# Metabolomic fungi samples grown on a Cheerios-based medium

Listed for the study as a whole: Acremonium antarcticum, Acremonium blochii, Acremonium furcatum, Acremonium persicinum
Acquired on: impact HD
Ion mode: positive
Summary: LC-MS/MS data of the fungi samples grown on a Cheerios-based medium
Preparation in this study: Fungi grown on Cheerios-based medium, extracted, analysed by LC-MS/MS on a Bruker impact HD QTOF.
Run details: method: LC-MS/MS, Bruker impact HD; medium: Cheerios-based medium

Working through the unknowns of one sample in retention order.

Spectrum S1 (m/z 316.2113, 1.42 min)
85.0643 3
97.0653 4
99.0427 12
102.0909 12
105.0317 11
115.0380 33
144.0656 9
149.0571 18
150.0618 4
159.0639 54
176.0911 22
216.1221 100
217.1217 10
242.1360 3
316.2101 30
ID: Assigned ions: 216.1221 C10H18NO4+, 176.0911 C7H14NO4+, 159.0639 C7H11O4+, 149.0571 C9H9O2+, 115.0380 C5H7O3+, 99.0427 C5H7O2+. Tentatively COC(=O)CCC(=O)OCCN1C(C)(C)CC(O)CC1(C)C (C16H29NO5, [M+H]+). Confidence 0.52.
Structure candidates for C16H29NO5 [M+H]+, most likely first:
COC(=O)CCC(=O)OCCN1C(C)(C)CC(O)CC1(C)C (0.52)
C=C(CC(=O)OC)OOCCN1C(C)(C)CC(O)CC1(C)C (0.06)
COC(=O)CCC(=O)OCCN1C(C)(C)CCC(O)C1(C)C (0.03)
something else (0.39)

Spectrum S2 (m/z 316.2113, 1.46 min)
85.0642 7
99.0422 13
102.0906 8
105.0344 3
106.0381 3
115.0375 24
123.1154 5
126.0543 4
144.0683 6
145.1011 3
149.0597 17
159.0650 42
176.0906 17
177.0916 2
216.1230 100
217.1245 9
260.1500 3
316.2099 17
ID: Main product ions: 216.1230 C10H18NO4+, 159.0650 C7H11O4+. Tentatively COC(=O)CCC(=O)OCCN1C(C)(C)CC(O)CC1(C)C (C16H29NO5, [M+H]+). Confidence 0.53.
Structure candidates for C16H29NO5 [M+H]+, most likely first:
COC(=O)CCC(=O)OCCN1C(C)(C)CC(O)CC1(C)C (0.53)
C=C(CC(=O)OC)OOCCN1C(C)(C)CC(O)CC1(C)C (0.06)
COC(=O)CCC(=O)OCCN1C(C)(C)CCC(O)C1(C)C (0.03)
something else (0.38)

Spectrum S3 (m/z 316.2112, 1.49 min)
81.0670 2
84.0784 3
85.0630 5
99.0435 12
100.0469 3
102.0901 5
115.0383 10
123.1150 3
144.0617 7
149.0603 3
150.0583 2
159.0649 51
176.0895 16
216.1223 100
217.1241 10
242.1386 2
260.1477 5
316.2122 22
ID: Fragments: 216.1223 C10H18NO4+, 176.0895 C7H14NO4+, 159.0649 C7H11O4+, 99.0435 C5H7O2+. Tentatively COC(=O)CCC(=O)OCCN1C(C)(C)CC(O)CC1(C)C (C16H29NO5, [M+H]+). Confidence 0.54.
Structure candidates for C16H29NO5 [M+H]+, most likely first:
COC(=O)CCC(=O)OCCN1C(C)(C)CC(O)CC1(C)C (0.54)
C=C(CC(=O)OC)OOCCN1C(C)(C)CC(O)CC1(C)C (0.06)
COC(=O)CCC(=O)OCCN1C(C)(C)CCC(O)C1(C)C (0.03)
something else (0.37)

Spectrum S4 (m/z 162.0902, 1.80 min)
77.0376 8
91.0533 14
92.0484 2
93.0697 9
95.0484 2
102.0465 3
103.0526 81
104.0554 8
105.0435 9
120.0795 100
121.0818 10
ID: Main product ions: 120.0795 C8H10N+, 103.0526 C8H7+, 93.0697 C7H9+, 91.0533 C7H7+, 77.0376 C6H5+. Likely formula C10H11NO ([M+H]+, ion C10H12NO+). Confidence 0.72.

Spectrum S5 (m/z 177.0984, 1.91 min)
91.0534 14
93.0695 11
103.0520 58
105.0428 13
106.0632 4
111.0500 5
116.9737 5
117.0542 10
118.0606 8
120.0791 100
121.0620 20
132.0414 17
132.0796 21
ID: Losses from the precursor: C2H7N to 132.0414. Fragments with one fitting formula: 93.0695 C7H9+.

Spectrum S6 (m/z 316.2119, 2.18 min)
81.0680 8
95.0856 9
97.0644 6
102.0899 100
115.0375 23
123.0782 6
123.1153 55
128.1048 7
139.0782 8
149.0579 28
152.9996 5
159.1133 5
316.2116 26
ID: Main product ions: 149.0579 C9H9O2+, 123.1153 C9H15+, 102.0899 C5H12NO+. Likely formula C16H29NO5 ([M+H]+, ion C16H30NO5+). Confidence 0.87.
Structure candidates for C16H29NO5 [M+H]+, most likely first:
COC(=O)CCC(=O)OCCN1C(C)(C)CC(O)CC1(C)C (0.21)
COC(=O)CCC(=O)OC1CC(C)(C)N(CCO)C(C)(C)C1 (in silico) (0.06)
something else (0.73)

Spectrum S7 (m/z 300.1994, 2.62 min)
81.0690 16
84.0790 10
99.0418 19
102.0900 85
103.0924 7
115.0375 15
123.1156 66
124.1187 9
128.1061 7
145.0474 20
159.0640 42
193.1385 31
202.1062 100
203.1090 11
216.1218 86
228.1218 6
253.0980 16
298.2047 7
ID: Reads as magnesium adduct ion (MgC12H31NO4Na+). Confidence 0.56.

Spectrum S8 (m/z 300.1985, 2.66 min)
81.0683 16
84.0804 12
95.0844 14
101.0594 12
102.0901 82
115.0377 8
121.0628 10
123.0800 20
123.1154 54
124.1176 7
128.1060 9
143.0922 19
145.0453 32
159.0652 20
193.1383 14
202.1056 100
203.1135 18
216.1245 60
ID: Reads as magnesium adduct ion (MgC12H31NO4Na+). Confidence 0.56.

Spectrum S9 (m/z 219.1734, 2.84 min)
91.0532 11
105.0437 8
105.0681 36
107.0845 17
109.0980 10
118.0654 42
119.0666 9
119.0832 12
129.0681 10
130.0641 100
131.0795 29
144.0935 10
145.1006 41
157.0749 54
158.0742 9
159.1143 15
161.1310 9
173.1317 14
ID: Assigned ions: 159.1143 C12H15+, 145.1006 C11H13+, 107.0845 C8H11+, 105.0681 C8H9+. The ion is C15H23O+. Some main peaks are unassigned, so the spectrum may be mixed.

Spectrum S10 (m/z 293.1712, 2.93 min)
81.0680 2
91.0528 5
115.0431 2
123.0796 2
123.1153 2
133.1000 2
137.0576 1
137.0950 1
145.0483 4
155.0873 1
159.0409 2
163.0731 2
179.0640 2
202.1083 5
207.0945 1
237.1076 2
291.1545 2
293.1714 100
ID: Losses from the precursor: C4H8 to 237.1076, C3H9NO2 to 202.1083.

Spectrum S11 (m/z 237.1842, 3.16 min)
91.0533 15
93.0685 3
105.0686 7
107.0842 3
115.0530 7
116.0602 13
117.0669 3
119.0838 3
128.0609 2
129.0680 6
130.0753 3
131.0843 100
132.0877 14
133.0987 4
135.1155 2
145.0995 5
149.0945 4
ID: Assigned ions: 133.0987 C10H13+, 129.0680 C10H9+, 115.0530 C9H7+, 105.0686 C8H9+, 91.0533 C7H7+. Likely formula C15H24O2 ([M+H]+, ion C15H25O2+). Some main peaks are unassigned, so the spectrum may be mixed.

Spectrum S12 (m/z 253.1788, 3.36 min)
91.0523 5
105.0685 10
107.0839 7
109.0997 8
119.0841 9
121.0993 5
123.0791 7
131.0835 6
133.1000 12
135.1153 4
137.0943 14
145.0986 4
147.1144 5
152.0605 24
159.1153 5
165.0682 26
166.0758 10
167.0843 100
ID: Main product ions: 137.0943 C9H13O+, 133.1000 C10H13+. Tentative composition C15H25O3+. Some main peaks are unassigned, so the spectrum may be mixed.

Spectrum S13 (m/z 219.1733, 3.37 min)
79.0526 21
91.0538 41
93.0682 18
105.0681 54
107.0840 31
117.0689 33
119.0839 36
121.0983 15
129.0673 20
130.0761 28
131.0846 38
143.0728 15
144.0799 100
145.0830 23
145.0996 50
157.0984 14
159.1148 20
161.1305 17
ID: Assigned ions: 145.0996 C11H13+, 105.0681 C8H9+, 91.0538 C7H7+. The ion is C15H23O+. Confidence 1.00.

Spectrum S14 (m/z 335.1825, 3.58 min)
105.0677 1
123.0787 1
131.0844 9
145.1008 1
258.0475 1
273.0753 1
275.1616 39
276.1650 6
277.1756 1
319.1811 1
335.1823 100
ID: Likely formula C19H26O5 ([M+H]+, ion C19H27O5+). This scan alone may not settle the call. Confidence 0.74.

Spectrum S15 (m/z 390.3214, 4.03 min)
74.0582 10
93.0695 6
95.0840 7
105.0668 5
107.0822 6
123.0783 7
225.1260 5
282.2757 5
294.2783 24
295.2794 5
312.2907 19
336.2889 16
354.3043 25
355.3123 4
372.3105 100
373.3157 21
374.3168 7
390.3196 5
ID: Peaks explained: 372.3105 C21H42NO4+, 336.2889 C21H38NO2+, 294.2783 C19H36NO+. Tentatively CCCCCCCCCCCCCCCNC(C=O)C(O)C(O)C(O)CO or a related isomer (C21H43NO5, [M+H]+). Confidence 0.63.
